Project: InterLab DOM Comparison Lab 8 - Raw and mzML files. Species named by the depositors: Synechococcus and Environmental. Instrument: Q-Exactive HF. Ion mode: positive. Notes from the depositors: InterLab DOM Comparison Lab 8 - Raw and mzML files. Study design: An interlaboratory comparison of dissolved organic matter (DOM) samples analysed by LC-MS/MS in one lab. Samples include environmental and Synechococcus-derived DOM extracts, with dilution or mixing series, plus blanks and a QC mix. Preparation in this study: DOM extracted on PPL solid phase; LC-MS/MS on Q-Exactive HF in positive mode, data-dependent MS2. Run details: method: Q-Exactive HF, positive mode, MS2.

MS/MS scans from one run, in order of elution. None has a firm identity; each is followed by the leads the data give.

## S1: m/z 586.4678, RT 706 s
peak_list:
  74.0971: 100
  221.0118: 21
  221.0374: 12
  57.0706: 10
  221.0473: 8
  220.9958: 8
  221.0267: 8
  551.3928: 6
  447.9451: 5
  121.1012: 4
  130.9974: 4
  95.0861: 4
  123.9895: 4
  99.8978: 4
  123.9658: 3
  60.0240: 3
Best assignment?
Candidate ion formulas, none certain: C33H64NO7+ 0.55. If right, neutral C33H63NO7, [M+H]+. Under C33H64NO7+: fragment formulas: 130.9974 C4H3O5+, 121.1012 C9H13+, 74.0971 C4H12N+, 57.0706 C4H9+.

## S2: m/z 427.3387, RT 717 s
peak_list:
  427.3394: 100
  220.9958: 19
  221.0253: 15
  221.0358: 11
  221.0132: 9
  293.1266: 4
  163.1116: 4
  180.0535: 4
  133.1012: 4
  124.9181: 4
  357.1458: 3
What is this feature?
Ion formula probably C23H48NaO5+. Another ion of the same compound would help confirm this.

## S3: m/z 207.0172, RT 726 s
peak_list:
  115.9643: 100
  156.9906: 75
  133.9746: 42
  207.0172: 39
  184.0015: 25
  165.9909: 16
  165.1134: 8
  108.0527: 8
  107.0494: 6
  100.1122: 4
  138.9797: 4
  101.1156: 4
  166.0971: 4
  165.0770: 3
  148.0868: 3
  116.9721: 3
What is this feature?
Not annotated.

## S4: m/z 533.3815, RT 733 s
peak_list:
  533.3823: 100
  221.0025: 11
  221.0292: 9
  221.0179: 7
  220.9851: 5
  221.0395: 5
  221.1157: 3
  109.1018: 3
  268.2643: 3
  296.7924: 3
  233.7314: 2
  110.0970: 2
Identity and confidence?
Fragments with one fitting formula: 110.0970 C7H12N+, 109.1018 C8H13+.

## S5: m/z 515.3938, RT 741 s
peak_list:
  313.2732: 100
  497.3837: 53  # C29H53O6+ loss of H2O
  259.1538: 48  # C13H23O5+
  125.0963: 35  # C8H13O+
  203.1276: 28  # C10H19O4+
  97.1016: 25  # C7H13+
  57.0706: 17  # C4H9+
  71.0864: 16  # C5H11+
  189.1128: 14  # C9H17O4+
  95.0862: 12  # C7H11+
  83.0863: 12  # C6H11+
  227.1282: 11  # C12H19O4+
  85.1020: 11  # C6H13+
  107.0860: 10  # C8H11+
  153.0913: 8  # C9H13O2+
  55.0551: 7  # C4H7+
  81.0706: 7  # C6H9+
  57.0344: 7  # C3H5O+
  67.0550: 6  # C5H7+
  135.0806: 6  # C9H11O+
  313.2932: 6
  109.1016: 5  # C8H13+
  171.1020: 5  # C9H15O3+
  73.0823: 4
  159.2093: 4
  274.7208: 4
  129.9491: 4
  69.0028: 4
Best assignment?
Ion C29H55O7+, likely [M+H]+ of C29H54O7; structure open. Confidence 0.99.
Structure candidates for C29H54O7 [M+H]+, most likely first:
  CCCCCCCCCCCCCCCC(=O)OCC(CO)OC(=O)CCCCCCCC(=O)OC (in silico), p=0.06
  CCCCCCCCCCCCCCCC(=O)OC(CO)COC(=O)CCCCCCCC(=O)OC (in silico), p=0.05
  none of these, p=0.89

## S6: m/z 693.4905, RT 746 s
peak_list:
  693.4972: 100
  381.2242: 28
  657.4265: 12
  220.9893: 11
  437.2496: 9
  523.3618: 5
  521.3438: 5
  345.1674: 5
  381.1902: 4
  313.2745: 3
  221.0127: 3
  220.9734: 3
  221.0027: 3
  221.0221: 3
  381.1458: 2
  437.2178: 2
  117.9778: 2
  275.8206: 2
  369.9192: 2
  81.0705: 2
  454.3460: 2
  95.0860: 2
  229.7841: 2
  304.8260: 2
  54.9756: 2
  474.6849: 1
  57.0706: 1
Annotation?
Fragments with one fitting formula: 95.0860 C7H11+, 81.0705 C6H9+.

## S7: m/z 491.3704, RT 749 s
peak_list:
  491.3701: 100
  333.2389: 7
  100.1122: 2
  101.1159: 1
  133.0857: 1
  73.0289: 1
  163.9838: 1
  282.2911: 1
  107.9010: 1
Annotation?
Fragments with one fitting formula: 133.0857 C6H13O3+, 100.1122 C6H14N+, 73.0289 C3H5O2+.

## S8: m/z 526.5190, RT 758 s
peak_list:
  526.5189: 100  # precursor
  283.2628: 52  # C18H35O2+
  270.2790: 41  # C17H36NO+
  215.2694: 40
  88.0761: 11  # C4H10NO+
  215.2566: 10
  89.0601: 6
  485.3605: 6
  327.2013: 4
  70.0656: 4  # C4H8N+
  133.0860: 3
  177.1118: 3
  71.0862: 3  # C5H11+
  519.4802: 2
  85.1018: 2  # C6H13+
  57.0705: 2  # C4H9+
  456.3834: 2
  405.6918: 2
  475.4569: 2
  176.8178: 2
  224.9770: 2
  95.9622: 2
  54.8994: 2
  110.9507: 2
  55.0311: 2
Annotation?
Ion formula probably C33H68NO3+. Confidence 0.77.

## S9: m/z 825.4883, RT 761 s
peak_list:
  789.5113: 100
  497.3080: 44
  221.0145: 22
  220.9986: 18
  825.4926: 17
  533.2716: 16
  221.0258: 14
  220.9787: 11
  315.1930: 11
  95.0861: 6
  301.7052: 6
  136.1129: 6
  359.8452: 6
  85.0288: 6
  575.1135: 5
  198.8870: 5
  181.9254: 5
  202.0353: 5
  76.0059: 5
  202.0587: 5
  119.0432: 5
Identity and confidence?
Fragments with one fitting formula: 95.0861 C7H11+, 85.0288 C4H5O2+.

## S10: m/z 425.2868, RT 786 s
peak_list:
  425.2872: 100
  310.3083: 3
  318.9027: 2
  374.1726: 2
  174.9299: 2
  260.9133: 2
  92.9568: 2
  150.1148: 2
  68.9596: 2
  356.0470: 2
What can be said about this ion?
Ion formula probably C22H42NaO6+.

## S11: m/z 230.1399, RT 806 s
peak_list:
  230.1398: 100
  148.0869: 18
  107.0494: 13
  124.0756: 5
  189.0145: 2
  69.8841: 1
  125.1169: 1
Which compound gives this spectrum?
Fragments with one fitting formula: 148.0869 C8H10N3+, 124.0756 C7H10NO+.

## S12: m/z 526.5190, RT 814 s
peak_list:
  526.5190: 100  # precursor
  215.2551: 60
  270.2789: 52  # C17H36NO+
  283.2630: 43  # C18H35O2+
  89.0602: 14
  133.0860: 12
  327.2015: 11
  215.2685: 9
  88.0761: 5  # C4H10NO+
  57.0706: 4  # C4H9+
  177.1114: 4
  350.8523: 3
  71.0862: 3  # C5H11+
  102.0917: 3  # C5H12NO+
  72.9730: 3
  485.1775: 3
  85.1016: 3  # C6H13+
  157.9691: 3
  335.0870: 3
  52.9443: 2
  422.7684: 2
  404.8492: 2
  123.9554: 2
  147.9572: 2
  107.9938: 2
What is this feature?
Ion formula probably C33H68NO3+. Confidence 0.77.

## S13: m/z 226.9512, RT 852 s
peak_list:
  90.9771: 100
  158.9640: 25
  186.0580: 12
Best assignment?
Reads as inorganic or metal-containing ion. Confidence 0.65.

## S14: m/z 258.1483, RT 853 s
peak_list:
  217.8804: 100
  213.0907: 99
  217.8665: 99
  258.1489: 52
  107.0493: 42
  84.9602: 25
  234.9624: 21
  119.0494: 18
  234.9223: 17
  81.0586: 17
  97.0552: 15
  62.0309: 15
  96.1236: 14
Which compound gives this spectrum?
Losses from the precursor: C2H7N to 213.0907. Fragments with one fitting formula: 107.0493 C7H7O+.

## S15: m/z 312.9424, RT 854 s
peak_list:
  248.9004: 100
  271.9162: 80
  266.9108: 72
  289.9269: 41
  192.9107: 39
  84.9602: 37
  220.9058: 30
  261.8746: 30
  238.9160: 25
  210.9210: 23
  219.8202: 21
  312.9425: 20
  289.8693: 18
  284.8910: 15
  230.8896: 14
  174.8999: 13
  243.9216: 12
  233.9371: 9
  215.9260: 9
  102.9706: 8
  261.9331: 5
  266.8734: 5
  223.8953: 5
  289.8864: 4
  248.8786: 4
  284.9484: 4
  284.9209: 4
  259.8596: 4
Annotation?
Reads as inorganic or metal-containing ion. Confidence 0.80.

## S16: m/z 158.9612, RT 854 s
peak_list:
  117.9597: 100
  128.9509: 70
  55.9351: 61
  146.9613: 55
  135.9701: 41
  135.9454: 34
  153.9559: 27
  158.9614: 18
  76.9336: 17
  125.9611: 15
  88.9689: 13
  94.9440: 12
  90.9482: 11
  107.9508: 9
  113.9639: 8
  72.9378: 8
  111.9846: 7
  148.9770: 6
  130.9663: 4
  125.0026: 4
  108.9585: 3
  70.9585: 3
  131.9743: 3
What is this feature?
Reads as inorganic or metal-containing ion. Confidence 0.80.

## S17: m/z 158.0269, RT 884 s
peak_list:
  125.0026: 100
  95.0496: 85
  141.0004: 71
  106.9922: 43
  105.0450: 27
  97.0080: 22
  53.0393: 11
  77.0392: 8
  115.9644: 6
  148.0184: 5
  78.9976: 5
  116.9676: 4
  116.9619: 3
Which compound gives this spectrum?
Ion formula C6H8NO2S+; adduct and structure open. Much of the strong signal is not assigned to this ion.

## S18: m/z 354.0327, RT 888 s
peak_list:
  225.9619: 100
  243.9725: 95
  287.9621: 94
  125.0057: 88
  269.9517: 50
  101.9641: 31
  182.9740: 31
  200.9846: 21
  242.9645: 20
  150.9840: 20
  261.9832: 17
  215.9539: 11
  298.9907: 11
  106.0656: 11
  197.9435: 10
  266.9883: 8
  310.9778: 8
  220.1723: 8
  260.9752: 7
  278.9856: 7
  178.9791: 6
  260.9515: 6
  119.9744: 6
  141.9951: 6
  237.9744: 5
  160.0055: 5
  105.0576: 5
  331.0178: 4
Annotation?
Reads as inorganic or metal-containing ion. Confidence 0.80.

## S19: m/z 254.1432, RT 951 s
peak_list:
  254.1431: 100  # precursor
  198.0809: 94  # C7H12N5S+ loss of C4H8
  218.7939: 40
  218.8075: 31
  236.0713: 11
  67.0547: 6  # C5H7+
  180.1059: 6
  196.2394: 5
  183.9750: 5
Identity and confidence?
Tentatively Irgarol, CSc1nc(NC2CC2)nc(NC(C)(C)C)n1 (C11H19N5S, [M+H]+). Confidence 0.69.
Structure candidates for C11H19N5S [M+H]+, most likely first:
  Irgarol, CSc1nc(NC2CC2)nc(NC(C)(C)C)n1, p=0.69
  none of these, p=0.31
